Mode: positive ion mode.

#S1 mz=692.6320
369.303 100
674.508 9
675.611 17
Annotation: Best ion formula, uncertain: C47H82NO2+. Confidence 0.63. Retention time: 28.4 min.
Fragment ions: 369.303 = C25H39NO+•

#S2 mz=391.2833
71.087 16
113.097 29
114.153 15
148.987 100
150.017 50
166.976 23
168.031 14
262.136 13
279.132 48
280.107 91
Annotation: Best ion formula, uncertain: C24H39O4+. Much of the strong signal is not assigned to this ion. Retention time: 28.4 min.

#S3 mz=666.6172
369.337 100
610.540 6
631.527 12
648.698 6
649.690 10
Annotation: Best ion formula, uncertain: C45H80NO2+. A better scan would help confirm this. Retention time: 28.5 min.

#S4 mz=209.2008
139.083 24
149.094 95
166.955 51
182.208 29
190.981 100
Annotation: Composition C13H25N2+; not identified further. A better scan would help confirm this. Much of the strong signal is not assigned to this ion. Retention time: 28.6 min.

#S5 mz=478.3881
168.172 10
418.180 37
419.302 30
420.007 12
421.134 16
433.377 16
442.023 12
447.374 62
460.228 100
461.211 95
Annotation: Best ion formula, uncertain: C29H52NO4+. Much of the strong signal is not assigned to this ion. Retention time: 28.6 min.

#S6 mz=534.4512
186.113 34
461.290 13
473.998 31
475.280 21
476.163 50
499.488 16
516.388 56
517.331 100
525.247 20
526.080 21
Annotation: Best ion formula, uncertain: C33H60NO4+. A better scan would help confirm this. Much of the strong signal is not assigned to this ion. Retention time: 28.8 min.

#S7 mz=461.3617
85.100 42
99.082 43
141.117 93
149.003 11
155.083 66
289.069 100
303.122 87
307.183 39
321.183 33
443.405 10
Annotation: Best ion formula, uncertain: C29H49O4+. This ion alone may not settle the call. Much of the strong signal is not assigned to this ion. Retention time: 28.9 min.

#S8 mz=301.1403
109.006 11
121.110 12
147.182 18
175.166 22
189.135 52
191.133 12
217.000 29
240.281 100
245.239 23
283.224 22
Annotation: Composition C16H22NaO4+; not identified further. This ion alone may not settle the call. Retention time: 28.9 min.

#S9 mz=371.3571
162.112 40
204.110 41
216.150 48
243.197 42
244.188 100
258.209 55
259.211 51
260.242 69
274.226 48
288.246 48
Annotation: Best ion formula, uncertain: C27H45+. What was isolated is the M+2 isotope of that ion. Retention time: 29.0 min.

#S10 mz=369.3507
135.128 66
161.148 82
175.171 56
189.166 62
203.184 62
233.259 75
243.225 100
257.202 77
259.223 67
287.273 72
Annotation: Best ion formula, uncertain: C27H45+. A better scan would help confirm this. Much of the strong signal is not assigned to this ion. Retention time: 29.1 min.

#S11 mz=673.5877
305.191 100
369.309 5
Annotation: Composition C45H78NaO2+; not identified further. A better scan would help confirm this. Retention time: 29.1 min.

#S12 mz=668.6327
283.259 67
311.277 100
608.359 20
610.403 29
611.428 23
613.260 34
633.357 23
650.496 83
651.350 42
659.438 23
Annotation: Best ion formula, uncertain: C45H82NO2+. A better scan would help confirm this. Retention time: 29.1 min.

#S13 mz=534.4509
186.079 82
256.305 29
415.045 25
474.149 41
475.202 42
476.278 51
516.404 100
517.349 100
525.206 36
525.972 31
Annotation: Best ion formula, uncertain: C33H60NO4+. A better scan would help confirm this. Much of the strong signal is not assigned to this ion. Retention time: 29.3 min.

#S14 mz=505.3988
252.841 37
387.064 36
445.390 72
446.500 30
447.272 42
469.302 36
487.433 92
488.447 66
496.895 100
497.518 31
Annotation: Best ion formula, uncertain: C30H53N2O4+. A better scan would help confirm this. Much of the strong signal is not assigned to this ion. Retention time: 29.4 min.

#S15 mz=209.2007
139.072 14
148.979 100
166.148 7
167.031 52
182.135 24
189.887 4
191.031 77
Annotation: Composition C13H25N2+; not identified further. A better scan would help confirm this. Much of the strong signal is not assigned to this ion. Retention time: 29.4 min.

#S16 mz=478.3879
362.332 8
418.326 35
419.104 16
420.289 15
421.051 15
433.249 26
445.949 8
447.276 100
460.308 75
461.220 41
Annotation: Best ion formula, uncertain: C29H52NO4+. A better scan would help confirm this. Much of the strong signal is not assigned to this ion. Retention time: 29.5 min.

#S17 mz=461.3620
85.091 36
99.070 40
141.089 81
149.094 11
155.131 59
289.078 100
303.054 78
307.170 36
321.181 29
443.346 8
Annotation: Best ion formula, uncertain: C29H49O4+. A better scan would help confirm this. Much of the strong signal is not assigned to this ion. Retention time: 29.5 min.

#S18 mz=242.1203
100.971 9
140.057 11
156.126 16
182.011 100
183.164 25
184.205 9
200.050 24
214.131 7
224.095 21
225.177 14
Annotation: Best ion formula, uncertain: C12H20NO2S+. A better scan would help confirm this. Much of the strong signal is not assigned to this ion. Retention time: 29.6 min.

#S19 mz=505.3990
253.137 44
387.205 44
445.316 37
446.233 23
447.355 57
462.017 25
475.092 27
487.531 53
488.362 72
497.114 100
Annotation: Best ion formula, uncertain: C30H53N2O4+. A better scan would help confirm this. Retention time: 29.9 min.

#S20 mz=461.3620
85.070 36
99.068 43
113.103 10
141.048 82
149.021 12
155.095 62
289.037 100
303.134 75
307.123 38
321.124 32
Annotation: Best ion formula, uncertain: C29H49O4+. This ion alone may not settle the call. Much of the strong signal is not assigned to this ion. Retention time: 29.9 min.

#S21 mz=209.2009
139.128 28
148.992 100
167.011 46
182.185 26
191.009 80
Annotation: Likely siloxane background ion. A better scan would help confirm this. Confidence 0.93. Retention time: 30.1 min.

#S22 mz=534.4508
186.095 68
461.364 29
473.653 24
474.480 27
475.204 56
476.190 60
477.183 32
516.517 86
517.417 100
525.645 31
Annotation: Best ion formula, uncertain: C33H60NO4+. Much of the strong signal is not assigned to this ion. Retention time: 30.2 min.

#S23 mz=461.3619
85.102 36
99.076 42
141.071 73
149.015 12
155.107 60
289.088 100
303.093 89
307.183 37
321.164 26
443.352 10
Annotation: Best ion formula, uncertain: C29H49O4+. Much of the strong signal is not assigned to this ion. Retention time: 30.2 min.

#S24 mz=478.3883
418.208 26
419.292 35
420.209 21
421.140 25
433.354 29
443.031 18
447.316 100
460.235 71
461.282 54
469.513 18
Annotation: Best ion formula, uncertain: C29H52NO4+. Much of the strong signal is not assigned to this ion. Retention time: 30.3 min.

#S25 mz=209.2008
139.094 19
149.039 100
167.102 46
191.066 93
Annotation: Composition C13H25N2+; not identified further. A better scan would help confirm this. Much of the strong signal is not assigned to this ion. Retention time: 30.6 min.

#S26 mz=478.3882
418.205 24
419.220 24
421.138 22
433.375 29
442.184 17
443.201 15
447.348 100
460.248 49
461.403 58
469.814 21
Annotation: Best ion formula, uncertain: C29H52NO4+. Much of the strong signal is not assigned to this ion. Retention time: 30.8 min.

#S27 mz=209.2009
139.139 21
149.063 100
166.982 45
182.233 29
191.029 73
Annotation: Composition C13H25N2+; not identified further. A better scan would help confirm this. Much of the strong signal is not assigned to this ion. Retention time: 31.0 min.

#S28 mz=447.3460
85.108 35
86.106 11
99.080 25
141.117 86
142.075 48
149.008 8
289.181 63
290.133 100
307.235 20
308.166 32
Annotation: Best ion formula, uncertain: C28H47O4+. Much of the strong signal is not assigned to this ion. Retention time: 31.0 min.

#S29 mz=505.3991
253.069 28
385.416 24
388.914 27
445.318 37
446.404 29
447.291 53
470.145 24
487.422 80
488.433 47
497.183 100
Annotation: Best ion formula, uncertain: C30H53N2O4+. A better scan would help confirm this. Retention time: 31.1 min.

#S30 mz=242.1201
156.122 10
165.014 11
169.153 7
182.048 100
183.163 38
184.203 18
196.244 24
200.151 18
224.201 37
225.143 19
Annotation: Best ion formula, uncertain: C12H20NO2S+. A better scan would help confirm this. Much of the strong signal is not assigned to this ion. Retention time: 31.3 min.

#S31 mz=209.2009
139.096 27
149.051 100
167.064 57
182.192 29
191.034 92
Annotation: Best ion formula, uncertain: C13H25N2+. A better scan would help confirm this. Much of the strong signal is not assigned to this ion. Retention time: 31.5 min.

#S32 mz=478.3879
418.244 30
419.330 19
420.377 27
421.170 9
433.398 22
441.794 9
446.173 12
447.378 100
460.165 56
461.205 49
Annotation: Best ion formula, uncertain: C29H52NO4+. A better scan would help confirm this. Much of the strong signal is not assigned to this ion. Retention time: 31.5 min.

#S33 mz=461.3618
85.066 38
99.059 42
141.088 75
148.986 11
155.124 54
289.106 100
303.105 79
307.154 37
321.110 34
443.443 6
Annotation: Best ion formula, uncertain: C29H49O4+. This ion alone may not settle the call. Much of the strong signal is not assigned to this ion. Retention time: 31.6 min.

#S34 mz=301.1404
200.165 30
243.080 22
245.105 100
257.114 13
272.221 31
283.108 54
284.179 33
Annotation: Composition C16H22NaO4+; not identified further. This ion alone may not settle the call. Retention time: 31.6 min.

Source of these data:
Organism: Homo sapiens
MS platform: LTQ Velos ETD
Sample: material: cerebrospinal fluid; clinical group: reference population (no known metabolic disease); method: lipidomics LC-MS/MS positive mode
Dataset: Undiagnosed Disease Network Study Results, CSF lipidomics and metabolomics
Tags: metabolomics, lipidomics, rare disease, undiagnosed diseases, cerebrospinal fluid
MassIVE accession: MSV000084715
